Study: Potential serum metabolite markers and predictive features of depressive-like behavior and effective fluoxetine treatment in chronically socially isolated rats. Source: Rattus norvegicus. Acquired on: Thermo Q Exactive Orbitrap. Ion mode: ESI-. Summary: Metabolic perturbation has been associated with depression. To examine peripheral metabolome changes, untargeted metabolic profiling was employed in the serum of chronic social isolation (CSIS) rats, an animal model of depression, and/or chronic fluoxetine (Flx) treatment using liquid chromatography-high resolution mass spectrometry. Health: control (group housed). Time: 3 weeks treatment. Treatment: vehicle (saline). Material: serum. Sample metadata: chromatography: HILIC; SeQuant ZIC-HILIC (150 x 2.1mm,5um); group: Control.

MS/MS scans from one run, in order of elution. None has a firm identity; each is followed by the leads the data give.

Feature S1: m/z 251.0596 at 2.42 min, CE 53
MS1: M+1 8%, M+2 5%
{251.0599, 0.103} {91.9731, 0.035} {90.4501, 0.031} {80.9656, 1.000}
Likely formula C9H16O6S ([M-H]-, ion C9H15O6S-). A better scan would help confirm this.
Assigned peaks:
- 80.9656: HO3S-
- 251.0599: C9H15O6S- precursor

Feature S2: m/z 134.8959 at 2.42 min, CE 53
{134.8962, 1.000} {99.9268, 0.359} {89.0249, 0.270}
Reads as inorganic or metal-containing ion. A better scan would help confirm this. The spectrum may be mixed.

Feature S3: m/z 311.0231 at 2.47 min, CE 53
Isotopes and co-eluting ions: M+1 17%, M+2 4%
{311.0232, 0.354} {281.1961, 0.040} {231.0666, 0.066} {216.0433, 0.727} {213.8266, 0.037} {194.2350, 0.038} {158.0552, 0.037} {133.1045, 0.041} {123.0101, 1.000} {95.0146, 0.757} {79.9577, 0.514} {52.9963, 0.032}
Ion formula probably C13H11O7S-.
Assigned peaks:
- 95.0146: C5H3O2-
- 216.0433: C12H8O4-•
- 231.0666: C13H11O4- (SO3 lost)
- 311.0232: C13H11O7S- precursor

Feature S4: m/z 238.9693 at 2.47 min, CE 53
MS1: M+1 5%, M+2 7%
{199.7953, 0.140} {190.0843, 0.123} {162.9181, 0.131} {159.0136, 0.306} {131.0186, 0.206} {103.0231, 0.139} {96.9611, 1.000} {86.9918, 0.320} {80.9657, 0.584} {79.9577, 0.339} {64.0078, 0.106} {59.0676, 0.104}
Likely formula C6H8O6S2 ([M-H]-, ion C6H7O6S2-). A better scan would help confirm this.
Assigned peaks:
- 80.9657: HO3S-
- 86.9918: C3H3OS-
- 96.9611: HO4S-
- 103.0231: C4H7OS-
- 131.0186: C5H7O2S-
- 159.0136: C6H7O3S- (SO3 lost)

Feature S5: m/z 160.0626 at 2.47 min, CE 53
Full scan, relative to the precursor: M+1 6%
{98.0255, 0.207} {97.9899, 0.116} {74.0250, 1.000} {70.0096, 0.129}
Ion formula probably C7H6N5-. Much of the strong signal is not assigned to this ion.

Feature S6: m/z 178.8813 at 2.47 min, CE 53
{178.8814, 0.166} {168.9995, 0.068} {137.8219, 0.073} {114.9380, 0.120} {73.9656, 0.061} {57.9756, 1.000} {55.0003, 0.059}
Reads as inorganic or metal-containing ion.

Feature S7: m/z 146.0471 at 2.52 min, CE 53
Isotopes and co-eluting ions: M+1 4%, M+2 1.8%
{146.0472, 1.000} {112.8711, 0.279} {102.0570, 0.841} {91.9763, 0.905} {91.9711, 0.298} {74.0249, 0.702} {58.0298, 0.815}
Ion formula probably C5H8NO4-.
Assigned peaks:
- 58.0298: C2H4NO- (C3H4O3 lost)
- 74.0249: C2H4NO2- (C3H4O2 lost)
- 102.0570: C4H8NO2- (CO2 lost)
- 146.0472: C5H8NO4- precursor
Possible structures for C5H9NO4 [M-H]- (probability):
- glutamic acid, NC(CCC(=O)O)C(=O)O (13%)
- 2-amino-4-hydroxy-3-oxopentanoic acid, CC(O)C(=O)C(N)C(=O)O (4%)
- other (83%)

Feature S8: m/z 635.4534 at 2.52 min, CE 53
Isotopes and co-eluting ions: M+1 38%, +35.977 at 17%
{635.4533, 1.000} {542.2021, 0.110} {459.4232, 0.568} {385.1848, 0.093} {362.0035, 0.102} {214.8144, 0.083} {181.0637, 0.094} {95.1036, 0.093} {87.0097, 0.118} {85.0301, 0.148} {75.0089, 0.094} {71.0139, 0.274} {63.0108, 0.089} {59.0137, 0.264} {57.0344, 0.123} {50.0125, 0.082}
Likely formula C37H64O8 ([M-H]-, ion C37H63O8-).
Assigned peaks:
- 57.0344: C3H5O-
- 59.0137: C2H3O2-
- 71.0139: C3H3O2-
- 75.0089: C2H3O3-
- 85.0301: C4H5O2-
- 87.0097: C3H3O3-
- 459.4232: C31H55O2-
- 635.4533: C37H63O8- precursor
Possible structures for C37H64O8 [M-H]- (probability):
- CCCCCCCCCCCCCCCCCCCCCCCCCc1cc(O)cc(OC2OC(C(=O)O)C(O)C(O)C2O)c1 (in silico) (22%)
- other (78%)

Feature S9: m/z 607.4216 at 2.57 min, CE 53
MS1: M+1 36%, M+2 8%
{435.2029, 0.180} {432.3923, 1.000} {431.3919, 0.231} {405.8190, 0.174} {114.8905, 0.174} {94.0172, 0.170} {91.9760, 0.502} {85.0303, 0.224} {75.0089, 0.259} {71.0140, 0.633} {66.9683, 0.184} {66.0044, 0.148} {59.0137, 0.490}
Likely formula C35H60O8 ([M-H]-, ion C35H59O8-). A better scan would help confirm this.
Assigned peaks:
- 59.0137: C2H3O2-
- 71.0140: C3H3O2-
- 75.0089: C2H3O3-
- 85.0303: C4H5O2-
- 431.3919: C29H51O2-
Possible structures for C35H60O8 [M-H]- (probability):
- CCCCCCCCCCCCCCCCCCCCCCCc1cc(O)cc(OC2OC(C(=O)O)C(O)C(O)C2O)c1 (in silico) (15%)
- other (85%)

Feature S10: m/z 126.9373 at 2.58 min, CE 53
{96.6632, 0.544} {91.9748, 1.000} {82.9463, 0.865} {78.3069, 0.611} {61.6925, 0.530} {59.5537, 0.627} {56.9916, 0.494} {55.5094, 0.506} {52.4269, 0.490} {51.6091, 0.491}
Reads as inorganic or metal-containing ion. A better scan would help confirm this.

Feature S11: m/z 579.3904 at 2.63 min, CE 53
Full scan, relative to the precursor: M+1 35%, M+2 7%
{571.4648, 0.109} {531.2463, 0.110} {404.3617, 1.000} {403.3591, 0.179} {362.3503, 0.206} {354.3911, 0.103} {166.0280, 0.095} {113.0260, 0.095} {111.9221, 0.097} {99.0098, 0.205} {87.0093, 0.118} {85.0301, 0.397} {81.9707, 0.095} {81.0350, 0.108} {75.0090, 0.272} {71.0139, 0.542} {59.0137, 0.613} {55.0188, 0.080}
Ion formula probably C33H55O8-.
Assigned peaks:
- 55.0188: C3H3O-
- 59.0137: C2H3O2-
- 71.0139: C3H3O2-
- 75.0090: C2H3O3-
- 81.0350: C5H5O-
- 85.0301: C4H5O2-
- 87.0093: C3H3O3-
- 99.0098: C4H3O3-
- 403.3591: C27H47O2-
Possible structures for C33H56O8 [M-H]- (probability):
- CCCCCCCCCCCCCCCCCCCCCc1cc(O)cc(OC2OC(C(=O)O)C(O)C(O)C2O)c1 (in silico) (13%)
- other (87%)

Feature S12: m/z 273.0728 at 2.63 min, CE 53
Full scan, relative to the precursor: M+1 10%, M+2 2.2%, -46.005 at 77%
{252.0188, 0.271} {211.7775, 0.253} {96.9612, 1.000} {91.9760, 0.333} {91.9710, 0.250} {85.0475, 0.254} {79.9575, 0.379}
The ion is C10H13N2O7-. This ion alone may not settle the call. Much of the strong signal is not assigned to this ion.

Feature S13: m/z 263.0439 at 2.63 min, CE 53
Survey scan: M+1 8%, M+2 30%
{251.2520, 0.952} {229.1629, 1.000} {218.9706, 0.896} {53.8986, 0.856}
Ion formula probably C9H12ClN2O5-. This ion alone may not settle the call. Much of the strong signal is not assigned to this ion.

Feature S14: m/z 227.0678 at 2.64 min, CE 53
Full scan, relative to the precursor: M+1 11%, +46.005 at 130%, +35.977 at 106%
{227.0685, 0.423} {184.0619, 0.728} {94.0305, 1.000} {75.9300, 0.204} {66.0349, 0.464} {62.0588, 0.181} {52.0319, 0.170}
Likely formula C9H12N2O5 ([M-H]-, ion C9H11N2O5-).
Assigned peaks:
- 66.0349: C4H4N-
- 94.0305: C5H4NO-
- 184.0619: C8H10NO4- (HNCO lost)
- 227.0685: C9H11N2O5- precursor
Possible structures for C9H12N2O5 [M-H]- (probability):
- deoxyuridine, O=c1ccn(C2CC(O)C(CO)O2)c(=O)[nH]1 (13%)
- O=c1ccn(C2COC(CO)C2O)c(=O)[nH]1 (4%)
- other (83%)

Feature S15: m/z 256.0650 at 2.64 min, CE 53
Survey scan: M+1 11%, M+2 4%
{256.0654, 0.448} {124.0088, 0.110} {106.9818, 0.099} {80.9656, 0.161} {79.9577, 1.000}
Probably not a sample metabolite as such: calcium adduct ion, CaC13H14NO2-.

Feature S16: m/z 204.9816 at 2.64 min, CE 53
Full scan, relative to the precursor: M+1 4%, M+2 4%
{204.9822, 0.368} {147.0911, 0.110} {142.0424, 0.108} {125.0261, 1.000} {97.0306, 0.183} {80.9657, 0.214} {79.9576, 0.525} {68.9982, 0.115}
Ion formula probably C6H5O6S-.
